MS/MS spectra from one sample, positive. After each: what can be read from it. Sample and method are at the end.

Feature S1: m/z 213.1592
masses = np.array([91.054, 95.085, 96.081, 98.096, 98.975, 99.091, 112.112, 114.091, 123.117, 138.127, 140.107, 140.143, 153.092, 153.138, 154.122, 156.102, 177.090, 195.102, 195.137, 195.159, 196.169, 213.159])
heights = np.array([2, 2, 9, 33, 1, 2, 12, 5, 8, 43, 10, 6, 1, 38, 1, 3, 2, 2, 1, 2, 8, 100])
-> Mass differences fit C2H4O2 to 153.138, C2H5NO2 to 138.127. Best ion formula, uncertain: C11H21N2O2+. (p = 0.73). Eluted at 3.9 min.

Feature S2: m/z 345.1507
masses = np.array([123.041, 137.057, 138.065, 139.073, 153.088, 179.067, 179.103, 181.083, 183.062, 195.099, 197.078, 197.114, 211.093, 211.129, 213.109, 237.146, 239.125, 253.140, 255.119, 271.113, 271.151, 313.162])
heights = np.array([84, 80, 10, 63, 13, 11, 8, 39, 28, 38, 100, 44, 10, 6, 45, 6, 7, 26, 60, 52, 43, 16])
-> Mass differences fit C2H2O3 to 271.151, C5H8O4 to 213.109. Likely formula C14H26O8 ([M+Na]+, ion C14H26NaO8+). (p = 0.77). Eluted at 4.7 min.

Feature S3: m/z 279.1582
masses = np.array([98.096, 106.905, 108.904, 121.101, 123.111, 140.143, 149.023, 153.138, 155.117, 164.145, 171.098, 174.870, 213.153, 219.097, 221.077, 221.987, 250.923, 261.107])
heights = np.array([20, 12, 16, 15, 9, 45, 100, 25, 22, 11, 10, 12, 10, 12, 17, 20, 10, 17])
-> Likely formula C16H22O4 ([M+H]+, ion C16H23O4+). Eluted at 3.8 min.

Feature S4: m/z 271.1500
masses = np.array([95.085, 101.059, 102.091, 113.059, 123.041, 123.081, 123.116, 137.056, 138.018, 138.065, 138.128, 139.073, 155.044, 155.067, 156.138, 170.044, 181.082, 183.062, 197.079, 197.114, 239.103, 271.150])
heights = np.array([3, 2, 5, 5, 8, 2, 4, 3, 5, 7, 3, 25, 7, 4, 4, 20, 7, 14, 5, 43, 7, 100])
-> Low-mass fragments fit 102.091 C5H12NO+, 95.085 C7H11+. Eluted at 4.6 min.

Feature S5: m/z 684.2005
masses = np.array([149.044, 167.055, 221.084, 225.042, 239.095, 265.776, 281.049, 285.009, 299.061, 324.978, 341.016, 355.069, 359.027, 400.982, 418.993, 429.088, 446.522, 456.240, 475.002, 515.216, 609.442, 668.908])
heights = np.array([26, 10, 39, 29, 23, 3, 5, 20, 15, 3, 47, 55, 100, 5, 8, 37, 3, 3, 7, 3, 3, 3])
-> Likely siloxane background ion. (p = 0.95). Eluted at 3.8 min.

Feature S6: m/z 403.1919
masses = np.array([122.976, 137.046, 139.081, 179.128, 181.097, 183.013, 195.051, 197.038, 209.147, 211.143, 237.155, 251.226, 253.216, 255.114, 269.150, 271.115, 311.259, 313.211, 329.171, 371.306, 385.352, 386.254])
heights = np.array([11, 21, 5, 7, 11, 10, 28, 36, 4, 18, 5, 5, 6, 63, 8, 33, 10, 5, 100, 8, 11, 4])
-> Best ion formula, uncertain: C17H32NaO9+. This scan alone may not settle the call. Some main peaks are unassigned, so the spectrum may be mixed. Eluted at 4.7 min.

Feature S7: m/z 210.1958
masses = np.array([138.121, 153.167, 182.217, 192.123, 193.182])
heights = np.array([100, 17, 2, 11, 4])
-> Ion formula C12H24N3+; adduct and structure open. This scan alone may not settle the call. Some main peaks are unassigned, so the spectrum may be mixed. Eluted at 5.1 min.

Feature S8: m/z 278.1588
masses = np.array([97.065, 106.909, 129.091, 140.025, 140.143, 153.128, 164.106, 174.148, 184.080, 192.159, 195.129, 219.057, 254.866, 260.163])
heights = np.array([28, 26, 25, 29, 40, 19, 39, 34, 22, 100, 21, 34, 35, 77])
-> Mass differences fit C3H2O3 to 192.159. Low-mass fragments fit 140.143 C9H18N+, 129.091 C7H13O2+, 97.065 C6H9O+. Eluted at 4.3 min.

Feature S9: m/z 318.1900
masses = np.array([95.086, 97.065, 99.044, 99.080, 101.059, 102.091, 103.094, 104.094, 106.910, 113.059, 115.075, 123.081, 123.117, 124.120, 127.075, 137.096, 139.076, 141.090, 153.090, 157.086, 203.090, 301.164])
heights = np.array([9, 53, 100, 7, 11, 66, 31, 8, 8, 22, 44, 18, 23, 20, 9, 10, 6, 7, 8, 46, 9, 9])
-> Main product ions: 99.044 C5H7O2+, 97.065 C6H9O+. Best ion formula, uncertain: C15H28NO6+. (p = 0.50). Eluted at 5.0 min.

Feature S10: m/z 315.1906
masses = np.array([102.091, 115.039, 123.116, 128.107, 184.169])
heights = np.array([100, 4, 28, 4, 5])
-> Candidate ion formulas, none certain: C15H27N2O5+ (score 0.59, explains 100%). If right, neutral C15H26N2O5, [M+H]+. If C15H27N2O5+: fragment formulas: 184.169 C11H22NO+, 123.116 C9H15+, 102.091 C5H12NO+. Eluted at 4.8 min.

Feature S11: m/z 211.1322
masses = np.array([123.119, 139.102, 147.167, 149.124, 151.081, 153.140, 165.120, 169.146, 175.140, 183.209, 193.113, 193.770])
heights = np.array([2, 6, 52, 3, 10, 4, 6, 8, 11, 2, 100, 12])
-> Ion formula C12H19O3+; adduct and structure open. This scan alone may not settle the call. Some main peaks are unassigned, so the spectrum may be mixed. Eluted at 4.5 min.

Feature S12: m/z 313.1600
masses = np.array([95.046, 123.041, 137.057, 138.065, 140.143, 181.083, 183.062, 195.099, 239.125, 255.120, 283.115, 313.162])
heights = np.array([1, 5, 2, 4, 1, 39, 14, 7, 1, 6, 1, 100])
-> Likely formula C14H26O6 ([M+Na]+, ion C14H26NaO6+). (p = 0.88). Eluted at 4.2 min.

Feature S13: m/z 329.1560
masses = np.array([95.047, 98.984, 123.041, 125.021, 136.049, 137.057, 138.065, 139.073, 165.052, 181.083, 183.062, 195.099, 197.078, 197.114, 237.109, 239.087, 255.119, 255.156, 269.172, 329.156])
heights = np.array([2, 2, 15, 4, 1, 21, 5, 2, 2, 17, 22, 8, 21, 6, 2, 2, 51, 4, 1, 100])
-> Mass differences fit C5H8O4 to 197.114. Candidate ion formulas, none certain: C14H26NaO7+ (score 0.08, explains 100%). Eluted at 4.6 min.

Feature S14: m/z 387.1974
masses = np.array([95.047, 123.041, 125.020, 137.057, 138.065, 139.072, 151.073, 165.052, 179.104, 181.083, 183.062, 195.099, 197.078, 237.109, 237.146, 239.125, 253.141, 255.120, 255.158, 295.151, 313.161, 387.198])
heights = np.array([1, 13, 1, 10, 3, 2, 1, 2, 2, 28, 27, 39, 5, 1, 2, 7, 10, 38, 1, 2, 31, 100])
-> Likely formula C17H32O8 ([M+Na]+, ion C17H32NaO8+). (p = 0.86). Eluted at 4.4 min.

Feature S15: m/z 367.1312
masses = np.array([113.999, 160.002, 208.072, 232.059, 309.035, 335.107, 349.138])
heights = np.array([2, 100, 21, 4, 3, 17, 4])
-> Mass differences fit CH4O to 335.107. [M+H]+ of C17H22N2O5S; best candidate, uncertain: COC(=O)C(NC(=O)Cc1ccccc1)C1NC(C(=O)O)C(C)(C)S1. This scan alone may not settle the call. (p = 0.67). Eluted at 3.9 min.
Chance of each structure for C17H22N2O5S [M+H]+: 0.67 COC(=O)C(NC(=O)Cc1ccccc1)C1NC(C(=O)O)C(C)(C)S1; 0.33 none of these

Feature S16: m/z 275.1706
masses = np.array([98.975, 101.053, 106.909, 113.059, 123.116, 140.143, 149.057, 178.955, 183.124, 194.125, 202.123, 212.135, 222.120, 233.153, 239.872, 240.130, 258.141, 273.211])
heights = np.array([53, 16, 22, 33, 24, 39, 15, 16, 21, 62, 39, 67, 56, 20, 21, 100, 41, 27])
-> Low-mass fragments fit 140.143 C9H18N+, 123.116 C9H15+. Eluted at 4.2 min.

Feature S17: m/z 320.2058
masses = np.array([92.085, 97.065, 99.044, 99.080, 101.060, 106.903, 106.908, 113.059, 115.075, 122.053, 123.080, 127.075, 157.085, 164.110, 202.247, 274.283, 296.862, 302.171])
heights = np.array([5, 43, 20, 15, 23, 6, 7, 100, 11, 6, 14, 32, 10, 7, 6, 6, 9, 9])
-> Likely formula C15H26O6 ([M+NH4]+, ion C15H30NO6+). (p = 0.74). Eluted at 4.7 min.
Chance of each structure for C15H26O6 [M+NH4]+: 0.10 CC1(C)OCC(C2OC(C)(C)OC2C2COC(C)(C)O2)O1; 0.90 none of these

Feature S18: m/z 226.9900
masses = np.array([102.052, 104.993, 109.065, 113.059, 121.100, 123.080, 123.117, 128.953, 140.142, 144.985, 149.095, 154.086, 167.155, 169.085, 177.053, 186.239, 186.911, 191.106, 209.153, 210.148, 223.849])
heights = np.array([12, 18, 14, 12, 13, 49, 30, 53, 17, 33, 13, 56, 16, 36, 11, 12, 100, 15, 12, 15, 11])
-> No confident match or formula. Eluted at 3.4 min.

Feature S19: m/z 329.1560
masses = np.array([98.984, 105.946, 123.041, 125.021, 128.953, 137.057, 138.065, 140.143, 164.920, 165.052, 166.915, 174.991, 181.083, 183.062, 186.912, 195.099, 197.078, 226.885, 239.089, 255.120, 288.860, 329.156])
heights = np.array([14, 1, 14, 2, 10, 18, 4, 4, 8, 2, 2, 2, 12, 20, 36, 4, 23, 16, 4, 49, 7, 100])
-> Best ion formula, uncertain: C14H26NaO7+. This scan alone may not settle the call. (p = 0.69). Eluted at 3.4 min.

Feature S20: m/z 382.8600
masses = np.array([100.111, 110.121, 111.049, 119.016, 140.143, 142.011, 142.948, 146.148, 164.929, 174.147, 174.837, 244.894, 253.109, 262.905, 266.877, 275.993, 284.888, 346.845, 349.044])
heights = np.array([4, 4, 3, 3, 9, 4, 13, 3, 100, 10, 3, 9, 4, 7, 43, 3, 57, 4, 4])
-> Likely inorganic or metal-containing ion. (p = 0.80). Eluted at 3.8 min.

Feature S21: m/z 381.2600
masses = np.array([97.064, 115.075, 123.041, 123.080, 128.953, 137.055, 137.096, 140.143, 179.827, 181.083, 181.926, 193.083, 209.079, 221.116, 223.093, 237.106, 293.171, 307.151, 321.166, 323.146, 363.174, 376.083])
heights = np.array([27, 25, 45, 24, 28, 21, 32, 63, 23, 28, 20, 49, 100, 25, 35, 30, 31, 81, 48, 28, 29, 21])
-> Low-mass fragments fit 140.143 C9H18N+, 115.075 C6H11O2+. Eluted at 4.9 min.

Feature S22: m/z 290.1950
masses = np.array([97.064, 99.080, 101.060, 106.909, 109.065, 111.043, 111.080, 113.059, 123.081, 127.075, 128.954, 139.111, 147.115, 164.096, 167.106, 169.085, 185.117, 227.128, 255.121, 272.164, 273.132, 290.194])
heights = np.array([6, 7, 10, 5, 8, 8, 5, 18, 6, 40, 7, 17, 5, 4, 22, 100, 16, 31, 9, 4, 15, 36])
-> Fragments: 227.128 C12H19O4+, 139.111 C9H15O+, 127.075 C7H11O2+, 113.059 C6H9O2+. Best ion formula, uncertain: C14H28NO5+. Eluted at 5.1 min.

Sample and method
Sample origin: Homo sapiens
Mass spectrometer: LTQ Orbitrap Velos
Treatment: mock infection
Extract: MPLEx chloroform/methanol, organic phase
Method: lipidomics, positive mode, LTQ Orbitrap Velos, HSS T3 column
Material: primary human airway epithelial cells
Time: 12 h
Title: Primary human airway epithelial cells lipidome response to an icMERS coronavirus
